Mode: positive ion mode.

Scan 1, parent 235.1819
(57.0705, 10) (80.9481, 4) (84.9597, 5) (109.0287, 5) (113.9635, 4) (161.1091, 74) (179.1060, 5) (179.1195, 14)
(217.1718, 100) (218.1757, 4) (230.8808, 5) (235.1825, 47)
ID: Ion C12H28O2P+, likely [M+H]+ of C12H27O2P; structure open. Observed at 2.8 min.
Fragment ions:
179.1195 = C8H20O2P+ (C4H8 lost)
235.1825 = C12H28O2P+ precursor

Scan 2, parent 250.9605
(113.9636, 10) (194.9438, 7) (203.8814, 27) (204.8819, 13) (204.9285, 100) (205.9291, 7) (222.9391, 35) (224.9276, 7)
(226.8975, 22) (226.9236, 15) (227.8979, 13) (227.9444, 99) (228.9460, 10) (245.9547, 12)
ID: Reads as inorganic or metal-containing ion. Observed at 8.2 min.

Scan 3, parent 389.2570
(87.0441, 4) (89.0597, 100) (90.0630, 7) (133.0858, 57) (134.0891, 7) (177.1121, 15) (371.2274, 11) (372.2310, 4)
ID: Likely Octaethylene glycol, OCCOCCOCCOCCOCCOCCOCCOCCO (C16H34O9, [M+NH4]+). Likely class: Organooxygen compounds. The selected precursor is its M+1 isotope peak. Observed at 1.8 min.

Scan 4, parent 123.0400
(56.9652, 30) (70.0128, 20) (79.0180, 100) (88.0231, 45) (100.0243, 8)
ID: Probably not a sample metabolite as such: magnesium adduct ion, MgC4H7N2O+. A better scan would help confirm this. Observed at 8.2 min.

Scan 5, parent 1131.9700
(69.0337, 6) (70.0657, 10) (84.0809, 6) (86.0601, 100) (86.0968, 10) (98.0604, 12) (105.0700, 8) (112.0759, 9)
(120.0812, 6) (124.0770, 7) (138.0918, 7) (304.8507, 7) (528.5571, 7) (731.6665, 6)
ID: Small ions: 138.0918 C8H12NO+, 120.0812 C8H10N+, 112.0759 C6H10NO+, 105.0700 C8H9+, 98.0604 C5H8NO+, 86.0968 C5H12N+, 86.0601 C4H8NO+, 84.0809 C5H10N+, 69.0337 C4H5O+. No formula scored well. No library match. Observed at 3.6 min.

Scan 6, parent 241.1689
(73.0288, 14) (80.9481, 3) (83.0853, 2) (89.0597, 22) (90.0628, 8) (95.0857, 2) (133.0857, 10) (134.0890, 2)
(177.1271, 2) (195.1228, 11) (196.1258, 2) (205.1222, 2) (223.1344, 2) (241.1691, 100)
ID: Small ions: 95.0857 C7H11+, 83.0853 C6H11+. No formula scored well. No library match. Observed at 3.5 min.

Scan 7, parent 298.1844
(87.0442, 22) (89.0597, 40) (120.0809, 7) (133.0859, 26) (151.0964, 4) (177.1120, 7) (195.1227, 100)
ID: Small ions: 120.0809 C8H10N+, 89.0597 C4H9O2+, 87.0442 C4H7O2+. Possible markers: 89.0597 (polyethylene glycol unit). No formula scored well. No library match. Observed at 1.7 min.

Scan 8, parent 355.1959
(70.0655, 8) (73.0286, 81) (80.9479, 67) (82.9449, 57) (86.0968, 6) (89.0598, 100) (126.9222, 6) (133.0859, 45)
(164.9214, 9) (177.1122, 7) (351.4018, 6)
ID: Ion C15H31O9+, likely [M+H]+ of C15H30O9; structure open. A better scan would help confirm this. Observed at 1.4 min.
Chance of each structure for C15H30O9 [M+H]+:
0.16 O=COCCOCCOCCOCCOCCOCCOCCO (in silico)
0.84 none of these
Fragment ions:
73.0286 = C3H5O2+
89.0598 = C4H9O2+
177.1122 = C8H17O4+

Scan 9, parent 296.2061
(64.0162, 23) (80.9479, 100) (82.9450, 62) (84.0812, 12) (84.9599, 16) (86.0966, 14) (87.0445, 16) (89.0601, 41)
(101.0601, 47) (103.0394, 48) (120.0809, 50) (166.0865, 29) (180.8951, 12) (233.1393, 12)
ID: Small ions: 120.0809 C8H10N+, 89.0601 C4H9O2+, 87.0445 C4H7O2+, 86.0966 C5H12N+, 84.0812 C5H10N+. Possible markers: 120.0809 (phenylalanine immonium), 89.0601 (polyethylene glycol unit). No formula scored well. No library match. Observed at 1.4 min.

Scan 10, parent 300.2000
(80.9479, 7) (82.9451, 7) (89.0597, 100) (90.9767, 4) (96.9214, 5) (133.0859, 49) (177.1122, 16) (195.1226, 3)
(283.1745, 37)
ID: Losses from the precursor: NH3 to 283.1745. Small ions: 89.0597 C4H9O2+. Possible markers: 89.0597 (polyethylene glycol unit). No formula scored well. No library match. Observed at 6.9 min.

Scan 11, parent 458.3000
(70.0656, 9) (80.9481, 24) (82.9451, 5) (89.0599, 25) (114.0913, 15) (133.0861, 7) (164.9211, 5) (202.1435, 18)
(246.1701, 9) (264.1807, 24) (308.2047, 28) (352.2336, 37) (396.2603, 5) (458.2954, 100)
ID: Small ions: 114.0913 C6H12NO+, 89.0599 C4H9O2+, 70.0656 C4H8N+. Possible markers: 89.0599 (polyethylene glycol unit), 70.0656 (proline immonium). No formula scored well. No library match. Observed at 1.4 min.

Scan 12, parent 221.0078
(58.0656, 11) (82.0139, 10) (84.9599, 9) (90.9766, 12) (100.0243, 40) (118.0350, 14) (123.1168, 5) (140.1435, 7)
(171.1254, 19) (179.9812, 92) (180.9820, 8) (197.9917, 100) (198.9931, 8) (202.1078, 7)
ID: No formula scored well. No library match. Observed at 1.2 min.

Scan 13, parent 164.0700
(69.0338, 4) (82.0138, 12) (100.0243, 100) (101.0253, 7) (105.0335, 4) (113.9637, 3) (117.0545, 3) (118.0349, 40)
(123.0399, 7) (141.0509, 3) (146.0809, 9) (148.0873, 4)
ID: Best ion formula, uncertain: C9H10NO2+. May be an in-source fragment. Much of the strong signal is not assigned to this ion. Observed at 4.0 min.

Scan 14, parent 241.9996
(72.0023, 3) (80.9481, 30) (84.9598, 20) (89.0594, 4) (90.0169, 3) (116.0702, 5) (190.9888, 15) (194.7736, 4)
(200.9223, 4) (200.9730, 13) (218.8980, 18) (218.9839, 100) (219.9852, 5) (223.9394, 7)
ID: Reads as inorganic or metal-containing ion. Observed at 1.2 min.

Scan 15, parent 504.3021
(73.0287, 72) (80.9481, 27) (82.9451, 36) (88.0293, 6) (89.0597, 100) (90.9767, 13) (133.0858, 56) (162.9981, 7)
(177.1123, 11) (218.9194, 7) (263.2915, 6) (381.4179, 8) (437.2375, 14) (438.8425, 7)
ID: Small ions: 89.0597 C4H9O2+, 73.0287 C3H5O2+. Possible markers: 89.0597 (polyethylene glycol unit). Ranked ion formulas (unconfirmed): C21H46NO12+ 0.25. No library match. Observed at 7.8 min.

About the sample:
Source given for the study: environmental samples
MS platform: Q Exactive
Preparation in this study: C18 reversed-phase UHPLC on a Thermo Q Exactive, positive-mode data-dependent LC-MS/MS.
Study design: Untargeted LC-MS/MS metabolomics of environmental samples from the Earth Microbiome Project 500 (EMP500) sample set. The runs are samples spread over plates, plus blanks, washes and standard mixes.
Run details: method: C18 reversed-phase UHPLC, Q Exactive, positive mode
Data set: EMP 500 Metabolomics
Keywords: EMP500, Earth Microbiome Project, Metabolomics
